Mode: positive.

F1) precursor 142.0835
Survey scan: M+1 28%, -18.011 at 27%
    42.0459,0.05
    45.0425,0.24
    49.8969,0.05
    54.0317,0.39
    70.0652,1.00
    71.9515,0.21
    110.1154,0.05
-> Small ions: 70.0652 C4H8N+, 54.0317 C3H4N+. Often a marker: 70.0652 (proline immonium); isomers are possible. It comes off at 173 s. CE 20.

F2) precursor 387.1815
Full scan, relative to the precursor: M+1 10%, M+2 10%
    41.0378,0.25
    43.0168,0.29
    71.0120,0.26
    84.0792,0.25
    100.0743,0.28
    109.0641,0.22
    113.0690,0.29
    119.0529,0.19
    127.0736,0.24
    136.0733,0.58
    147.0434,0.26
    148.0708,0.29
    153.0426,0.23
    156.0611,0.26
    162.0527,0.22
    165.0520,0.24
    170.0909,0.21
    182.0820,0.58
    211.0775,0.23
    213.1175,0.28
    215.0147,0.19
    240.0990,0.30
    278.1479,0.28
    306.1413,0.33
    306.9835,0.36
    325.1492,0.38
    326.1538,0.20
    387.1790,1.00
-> Small ions: 84.0792 C5H10N+, 71.0120 C3H3O2+, 43.0168 C2H3O+, 41.0378 C3H5+. Often a marker: 84.0792 (lysine or pipecolate immonium); isomers are possible. It comes off at 174 s. CE 20.

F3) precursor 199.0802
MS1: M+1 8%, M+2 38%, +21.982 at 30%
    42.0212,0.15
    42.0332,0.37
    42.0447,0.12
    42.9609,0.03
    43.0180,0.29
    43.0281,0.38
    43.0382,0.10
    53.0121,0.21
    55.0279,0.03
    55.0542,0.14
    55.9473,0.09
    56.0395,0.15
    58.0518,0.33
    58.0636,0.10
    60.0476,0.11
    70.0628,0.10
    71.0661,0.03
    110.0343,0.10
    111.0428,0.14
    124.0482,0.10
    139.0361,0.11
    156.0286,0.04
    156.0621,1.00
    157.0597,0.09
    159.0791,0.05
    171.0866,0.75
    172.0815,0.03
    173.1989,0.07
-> C7H11N4O3+; most likely C7H10N4O3 as [M+H]+. No structure assigned. A better scan would help confirm this. Confidence 0.87. It comes off at 173 s. CE 20.
Peaks:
42.0332 C2H4N+
43.0180 C2H3O+
53.0121 C2HN2+
55.0542 C4H7+
58.0636 C3H8N+
110.0343 C4H4N3O+ loss of C3H7NO2
124.0482 C5H6N3O+ loss of C2H5NO2
157.0597 C6H9N2O3+ loss of CH2N2
171.0866 C6H11N4O2+ loss of CO

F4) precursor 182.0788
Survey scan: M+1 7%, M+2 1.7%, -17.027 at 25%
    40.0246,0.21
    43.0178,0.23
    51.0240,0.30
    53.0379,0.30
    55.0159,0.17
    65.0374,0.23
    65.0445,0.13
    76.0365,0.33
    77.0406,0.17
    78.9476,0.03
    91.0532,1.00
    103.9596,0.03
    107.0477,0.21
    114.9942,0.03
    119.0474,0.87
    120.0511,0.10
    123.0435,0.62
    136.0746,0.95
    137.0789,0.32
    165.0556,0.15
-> Likely Tyrosine, NC(Cc1ccc(O)cc1)C(=O)O (C9H11NO3, [M+H]+). Class: Carboxylic acids and derivatives. Confidence 0.86. It comes off at 175 s. CE 20.
Peaks:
43.0178 C2H3O+
51.0240 C4H3+
53.0379 C4H5+
55.0159 C3H3O+
65.0374 C5H5+
91.0532 C7H7+ benzyl/tropylium
107.0477 C7H7O+ hydroxybenzyl
119.0474 C8H7O+ loss of CH5NO2
123.0435 C7H7O2+ loss of C2H5NO
136.0746 C8H10NO+ tyrosine immonium
165.0556 C9H9O3+ loss of NH3
Possible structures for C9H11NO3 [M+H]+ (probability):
Tyrosine, NC(Cc1ccc(O)cc1)C(=O)O 86%
none of these 14%

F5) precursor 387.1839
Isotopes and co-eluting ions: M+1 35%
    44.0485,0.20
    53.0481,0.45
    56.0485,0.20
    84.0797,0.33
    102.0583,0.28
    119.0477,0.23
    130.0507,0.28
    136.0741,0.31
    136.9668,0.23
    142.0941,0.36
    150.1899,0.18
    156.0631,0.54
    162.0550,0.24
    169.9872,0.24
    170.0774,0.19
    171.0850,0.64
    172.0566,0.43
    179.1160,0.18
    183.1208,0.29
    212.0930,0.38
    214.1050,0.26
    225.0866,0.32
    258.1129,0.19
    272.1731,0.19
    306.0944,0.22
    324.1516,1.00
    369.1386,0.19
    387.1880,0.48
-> Small ions: 84.0797 C5H10N+, 56.0485 C3H6N+, 44.0485 C2H6N+. Often a marker: 84.0797 (lysine or pipecolate immonium); isomers are possible. It comes off at 173 s. CE 20.

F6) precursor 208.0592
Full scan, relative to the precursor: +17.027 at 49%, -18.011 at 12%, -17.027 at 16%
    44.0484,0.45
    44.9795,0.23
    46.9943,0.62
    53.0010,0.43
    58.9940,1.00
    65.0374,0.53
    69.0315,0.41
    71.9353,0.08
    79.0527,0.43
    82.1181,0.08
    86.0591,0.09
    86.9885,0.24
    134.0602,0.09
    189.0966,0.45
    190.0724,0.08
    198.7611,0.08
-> Small ions: 86.0591 C4H8NO+, 44.0484 C2H6N+. It comes off at 173 s. CE 20.

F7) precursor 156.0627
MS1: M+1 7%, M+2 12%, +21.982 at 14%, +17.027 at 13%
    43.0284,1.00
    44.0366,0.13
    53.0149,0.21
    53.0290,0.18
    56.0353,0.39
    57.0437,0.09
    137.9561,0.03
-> Unassigned. It comes off at 173 s. CE 20.

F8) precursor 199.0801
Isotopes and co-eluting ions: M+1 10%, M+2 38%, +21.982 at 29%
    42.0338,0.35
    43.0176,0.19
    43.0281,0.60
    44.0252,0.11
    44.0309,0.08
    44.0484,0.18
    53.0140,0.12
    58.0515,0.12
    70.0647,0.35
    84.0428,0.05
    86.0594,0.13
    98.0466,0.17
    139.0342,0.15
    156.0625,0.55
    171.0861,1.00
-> Ion formula probably C7H11N4O3+. Confidence 0.68. It comes off at 174 s. CE 20.
Peaks:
42.0338 C2H4N+
43.0176 C2H3O+
44.0484 C2H6N+
53.0140 C2HN2+
70.0647 C4H8N+
86.0594 C4H8NO+
171.0861 C6H11N4O2+ loss of CO
Possible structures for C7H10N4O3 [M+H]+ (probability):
6-Amino-5-(N-methylformylamino)-1-methyluracil, CN(C=O)c1c(N)n(C)c(=O)[nH]c1=O 8%
6-Amino-5-formamido-1,3-dimethyluracil, Cn1c(N)c(NC=O)c(=O)n(C)c1=O 3%
CN(C=O)c1c(N)[nH]c(=O)n(C)c1=O 3%
none of these 86%

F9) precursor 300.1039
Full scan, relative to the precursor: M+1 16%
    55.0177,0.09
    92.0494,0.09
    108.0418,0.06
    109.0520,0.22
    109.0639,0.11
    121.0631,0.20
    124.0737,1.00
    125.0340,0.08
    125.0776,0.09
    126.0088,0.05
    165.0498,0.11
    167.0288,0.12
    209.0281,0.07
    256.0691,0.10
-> Ion formula probably C13H18NO7+. A better scan would help confirm this. Confidence 0.73. It comes off at 173 s. CE 20.
Peaks:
55.0177 C3H3O+
92.0494 C6H6N+
109.0639 C7H9O+
121.0631 C8H9O+
124.0737 C7H10NO+

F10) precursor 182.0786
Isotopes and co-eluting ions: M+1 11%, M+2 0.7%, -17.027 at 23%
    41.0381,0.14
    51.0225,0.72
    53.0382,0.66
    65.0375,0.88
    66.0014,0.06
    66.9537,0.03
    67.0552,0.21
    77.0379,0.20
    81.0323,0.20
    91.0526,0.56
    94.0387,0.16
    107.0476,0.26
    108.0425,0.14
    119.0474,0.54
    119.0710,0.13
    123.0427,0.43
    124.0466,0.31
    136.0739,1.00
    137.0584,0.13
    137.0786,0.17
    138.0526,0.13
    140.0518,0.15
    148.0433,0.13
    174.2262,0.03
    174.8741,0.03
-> Ion formula C9H12NO3+; adduct and structure open. A better scan would help confirm this. Confidence 0.97. It comes off at 174 s. CE 20.
Peaks:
41.0381 C3H5+
51.0225 C4H3+
53.0382 C4H5+
65.0375 C5H5+
67.0552 C5H7+
77.0379 C6H5+
81.0323 C5H5O+
91.0526 C7H7+ loss of C2H5NO3
107.0476 C7H7O+ loss of C2H5NO2
108.0425 C6H6NO+ loss of C3H6O2
119.0474 C8H7O+ loss of CH5NO2
123.0427 C7H7O2+ loss of C2H5NO
136.0739 C8H10NO+ loss of CH2O2
137.0584 C8H9O2+ loss of CH3NO
138.0526 C7H8NO2+ loss of C2H4O

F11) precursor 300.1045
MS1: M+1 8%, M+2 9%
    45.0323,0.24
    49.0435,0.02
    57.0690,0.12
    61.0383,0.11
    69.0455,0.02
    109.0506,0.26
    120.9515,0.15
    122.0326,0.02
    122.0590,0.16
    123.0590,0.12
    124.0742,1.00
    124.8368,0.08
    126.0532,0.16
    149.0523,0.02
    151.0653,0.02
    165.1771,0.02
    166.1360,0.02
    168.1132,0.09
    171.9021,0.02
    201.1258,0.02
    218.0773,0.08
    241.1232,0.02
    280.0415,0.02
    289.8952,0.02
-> Ion formula probably C13H18NO7+. A better scan would help confirm this. Confidence 0.74. It comes off at 173 s. CE 20.
Peaks:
45.0323 C2H5O+
57.0690 C4H9+
109.0506 C3H9O4+
122.0590 C7H8NO+
124.0742 C7H10NO+
126.0532 C6H8NO2+

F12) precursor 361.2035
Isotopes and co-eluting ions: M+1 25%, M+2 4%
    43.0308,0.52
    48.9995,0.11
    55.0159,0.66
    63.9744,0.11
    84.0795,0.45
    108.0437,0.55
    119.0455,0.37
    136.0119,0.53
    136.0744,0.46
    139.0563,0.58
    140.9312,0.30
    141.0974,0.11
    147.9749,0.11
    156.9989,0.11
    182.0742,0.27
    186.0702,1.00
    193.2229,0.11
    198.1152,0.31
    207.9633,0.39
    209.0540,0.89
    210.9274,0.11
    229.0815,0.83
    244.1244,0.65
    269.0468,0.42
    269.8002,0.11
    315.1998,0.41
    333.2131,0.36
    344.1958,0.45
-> Losses from the precursor: CH2O2 to 315.1998. Small ions: 84.0795 C5H10N+, 55.0159 C3H3O+. Often a marker: 84.0795 (lysine or pipecolate immonium); isomers are possible. It comes off at 175 s. CE 20.

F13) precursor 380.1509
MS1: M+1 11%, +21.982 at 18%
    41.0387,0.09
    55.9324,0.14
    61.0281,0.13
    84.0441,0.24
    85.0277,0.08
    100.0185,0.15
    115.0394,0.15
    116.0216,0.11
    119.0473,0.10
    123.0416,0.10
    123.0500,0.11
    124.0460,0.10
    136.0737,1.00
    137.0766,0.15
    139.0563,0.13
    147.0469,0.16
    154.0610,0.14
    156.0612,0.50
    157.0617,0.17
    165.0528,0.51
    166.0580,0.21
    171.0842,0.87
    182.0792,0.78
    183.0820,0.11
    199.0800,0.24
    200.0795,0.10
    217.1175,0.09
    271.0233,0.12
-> Small ions: 61.0281 C2H5O2+, 41.0387 C3H5+. It comes off at 175 s. CE 20.

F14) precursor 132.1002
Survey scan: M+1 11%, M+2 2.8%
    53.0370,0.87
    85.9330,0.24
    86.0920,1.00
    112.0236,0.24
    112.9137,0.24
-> Ion formula C6H14NO2+; adduct and structure open. A better scan would help confirm this. It comes off at 175 s. CE 20.

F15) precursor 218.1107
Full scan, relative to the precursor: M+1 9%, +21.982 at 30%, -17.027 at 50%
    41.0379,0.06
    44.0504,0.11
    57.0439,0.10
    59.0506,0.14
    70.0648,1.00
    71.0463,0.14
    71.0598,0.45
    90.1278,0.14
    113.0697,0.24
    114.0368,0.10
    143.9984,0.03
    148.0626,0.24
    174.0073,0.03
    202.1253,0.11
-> Ion formula probably C8H16N3O4+. Confidence 0.63. It comes off at 175 s. CE 20.
Peaks:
41.0379 C3H5+
44.0504 C2H6N+
57.0439 C2H5N2+
59.0506 C3H7O+
70.0648 C4H8N+
71.0598 C3H7N2+
113.0697 C5H9N2O+
Possible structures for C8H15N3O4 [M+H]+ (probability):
Acetylcitrulline, CC(=O)NC(CCCNC(N)=O)C(=O)O 43%
none of these 57%

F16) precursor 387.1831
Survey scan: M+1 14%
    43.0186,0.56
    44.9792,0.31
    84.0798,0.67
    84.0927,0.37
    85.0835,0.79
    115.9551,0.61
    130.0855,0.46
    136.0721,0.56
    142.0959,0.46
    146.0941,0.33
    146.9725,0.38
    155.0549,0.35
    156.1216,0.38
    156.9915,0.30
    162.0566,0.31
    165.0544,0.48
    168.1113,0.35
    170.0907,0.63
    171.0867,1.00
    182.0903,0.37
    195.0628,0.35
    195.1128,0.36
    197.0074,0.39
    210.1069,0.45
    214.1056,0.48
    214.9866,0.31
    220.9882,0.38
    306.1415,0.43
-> Small ions: 84.0798 C5H10N+, 43.0186 C2H3O+. Often a marker: 84.0798 (lysine or pipecolate immonium); isomers are possible. It comes off at 173 s. CE 20.

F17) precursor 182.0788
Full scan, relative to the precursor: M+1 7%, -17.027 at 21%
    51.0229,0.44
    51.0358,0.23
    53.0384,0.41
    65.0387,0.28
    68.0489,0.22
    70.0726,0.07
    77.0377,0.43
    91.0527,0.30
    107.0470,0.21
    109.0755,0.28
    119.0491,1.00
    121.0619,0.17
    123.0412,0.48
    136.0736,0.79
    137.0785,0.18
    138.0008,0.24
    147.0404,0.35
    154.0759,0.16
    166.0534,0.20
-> C9H12NO3+; most likely C9H11NO3 as [M+H]+. No structure assigned. Confidence 0.87. It comes off at 174 s. CE 20.
Peaks:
51.0229 C4H3+
53.0384 C4H5+
65.0387 C5H5+
68.0489 C4H6N+
77.0377 C6H5+
91.0527 C7H7+ loss of C2H5NO3
107.0470 C7H7O+ loss of C2H5NO2
119.0491 C8H7O+ loss of CH5NO2
136.0736 C8H10NO+ loss of CH2O2
Possible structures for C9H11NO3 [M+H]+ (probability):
Tyrosine, NC(Cc1ccc(O)cc1)C(=O)O 34%
o-Tyrosine, NC(Cc1ccccc1O)C(=O)O 4%
3-Hydroxyphenylalanine, NC(Cc1cccc(O)c1)C(=O)O 4%
none of these 58%

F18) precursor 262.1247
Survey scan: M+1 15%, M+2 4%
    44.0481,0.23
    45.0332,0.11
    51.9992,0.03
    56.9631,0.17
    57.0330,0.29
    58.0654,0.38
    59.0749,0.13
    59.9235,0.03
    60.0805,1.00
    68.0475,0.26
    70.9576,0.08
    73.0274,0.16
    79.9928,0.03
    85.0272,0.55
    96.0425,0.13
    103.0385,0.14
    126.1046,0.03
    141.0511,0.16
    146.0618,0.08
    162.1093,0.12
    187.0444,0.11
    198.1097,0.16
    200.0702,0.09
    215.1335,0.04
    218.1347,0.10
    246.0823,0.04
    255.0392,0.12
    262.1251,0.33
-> Ion formula probably C11H20NO6+. Confidence 0.58. It comes off at 175 s. CE 20.
Peaks:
44.0481 C2H6N+
45.0332 C2H5O+
57.0330 C3H5O+
58.0654 C3H8N+
60.0805 C3H10N+
68.0475 C4H6N+
73.0274 C3H5O2+
85.0272 C4H5O2+
96.0425 C5H6NO+
103.0385 C4H7O3+
198.1097 C10H16NO3+ loss of CH2O2 + H2O
262.1251 precursor

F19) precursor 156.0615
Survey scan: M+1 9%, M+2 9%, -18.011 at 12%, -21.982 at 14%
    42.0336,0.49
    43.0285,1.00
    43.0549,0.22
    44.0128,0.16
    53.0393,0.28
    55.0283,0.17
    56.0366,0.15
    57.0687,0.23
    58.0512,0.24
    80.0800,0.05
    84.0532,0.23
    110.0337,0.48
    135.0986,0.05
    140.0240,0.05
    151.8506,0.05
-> Small ions: 57.0687 C4H9+, 53.0393 C4H5+, 43.0549 C3H7+, 42.0336 C2H4N+. It comes off at 174 s. CE 20.

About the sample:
Sample origin: Homo sapiens
Acquired on: Bruker TIMS tof MS
Preparation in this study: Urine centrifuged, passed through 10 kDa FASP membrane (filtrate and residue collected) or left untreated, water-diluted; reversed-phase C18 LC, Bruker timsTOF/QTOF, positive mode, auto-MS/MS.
Material: urine
Extract: FASP filtrate
This injection: factor: Metabolite peak Area; chromatography: Reversed phase; Bruker Intensity Solo 1.8 C18-2 (2.1 × 100 mm 1.8 μm 90 Å)
Project: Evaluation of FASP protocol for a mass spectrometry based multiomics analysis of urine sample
